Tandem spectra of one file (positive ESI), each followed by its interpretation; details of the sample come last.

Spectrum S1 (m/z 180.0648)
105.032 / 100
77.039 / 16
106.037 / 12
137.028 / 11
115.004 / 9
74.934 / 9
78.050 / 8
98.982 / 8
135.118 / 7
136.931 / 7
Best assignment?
Tentative composition C9H10NO3+. Confidence 0.86. tR 1.5 min.
Annotated peaks: 105.032 C7H5O+ | 77.039 C6H5+

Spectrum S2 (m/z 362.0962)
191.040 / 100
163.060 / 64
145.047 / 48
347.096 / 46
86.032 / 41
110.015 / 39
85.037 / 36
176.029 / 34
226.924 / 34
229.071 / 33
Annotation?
No formula scored well. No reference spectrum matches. tR 1.7 min.

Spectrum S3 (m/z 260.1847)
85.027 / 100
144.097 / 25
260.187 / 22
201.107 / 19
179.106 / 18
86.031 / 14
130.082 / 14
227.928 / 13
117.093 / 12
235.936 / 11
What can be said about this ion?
Tentative composition C13H26NO4+. tR 3.1 min.

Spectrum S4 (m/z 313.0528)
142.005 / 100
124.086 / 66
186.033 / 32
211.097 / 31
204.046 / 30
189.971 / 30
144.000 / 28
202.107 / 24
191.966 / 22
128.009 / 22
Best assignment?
C12H14ClN4O2S+; most likely C12H13ClN4O2S as [M+H]+. No structure assigned. Confidence 0.87. tR 3.7 min.
Candidates for C12H13ClN4O2S [M+H]+, with the chance of each: 0.17 Cc1cc(NS(=O)(=O)c2ccc(N)c(Cl)c2)nc(C)n1 (in silico) | 0.03 Cc1ncc(NS(=O)(=O)c2ccc(N)c(Cl)c2)nc1C (in silico) | 0.80 something else
Annotated peaks: 211.097 C12H11N4+ | 142.005 C6H5ClNO+ | 124.086 C6H10N3+

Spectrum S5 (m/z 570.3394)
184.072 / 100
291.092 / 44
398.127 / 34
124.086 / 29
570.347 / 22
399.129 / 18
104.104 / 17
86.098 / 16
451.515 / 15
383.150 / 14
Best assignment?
Fragments with one fitting formula: 86.098 C5H12N+. No formula scored well. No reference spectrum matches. tR 4.1 min.

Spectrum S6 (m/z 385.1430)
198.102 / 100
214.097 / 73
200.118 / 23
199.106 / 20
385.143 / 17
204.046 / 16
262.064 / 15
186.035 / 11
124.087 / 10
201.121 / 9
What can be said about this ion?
C18H21N6O2S+; most likely C18H20N6O2S as [M+H]+. No structure assigned. Confidence 0.77. tR 4.5 min.
Candidates for C18H20N6O2S [M+H]+, with the chance of each: 0.19 Cc1cc(C)nc(Nc2ccc(S(=O)(=O)Nc3nc(C)cc(C)n3)cc2)n1 (in silico) | 0.81 something else
Annotated peaks: 385.143 C18H21N6O2S+ precursor | 262.064 C12H12N3O2S+ | 214.097 C12H12N3O+ | 200.118 C12H14N3+ | 124.087 C6H10N3+

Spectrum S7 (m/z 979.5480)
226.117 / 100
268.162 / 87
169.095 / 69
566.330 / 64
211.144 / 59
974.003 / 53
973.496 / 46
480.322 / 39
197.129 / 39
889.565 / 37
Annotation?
No formula scored well. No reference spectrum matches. tR 4.6 min.

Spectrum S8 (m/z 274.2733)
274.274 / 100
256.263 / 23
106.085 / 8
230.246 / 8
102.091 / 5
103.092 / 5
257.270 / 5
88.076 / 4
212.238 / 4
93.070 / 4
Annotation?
Tentative composition C16H36NO2+. Confidence 0.84. tR 5.2 min.
Candidates, with the chance of each: 0.28 Lauryldiethanolamine, CCCCCCCCCCCCN(CCO)CCO as [M+H]+ | 0.13 Palmitic acid, CCCCCCCCCCCCCCCC(=O)O as [M+NH4]+ | 0.59 something else
Annotated peaks: 274.274 C16H36NO2+ precursor | 256.263 C16H34NO+ | 230.246 C14H32NO+ | 212.238 C14H30N+ | 106.085 C4H12NO2+ | 102.091 C5H12NO+ | 93.070 C7H9+ | 88.076 C4H10NO+

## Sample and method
Source: Homo sapiens
MS platform: maXis
Material: breast milk
Method: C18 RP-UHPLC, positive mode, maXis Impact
Extract: 80% ethanol
Data set: Breast Milk metabolomics - Solvent Screen - take 2
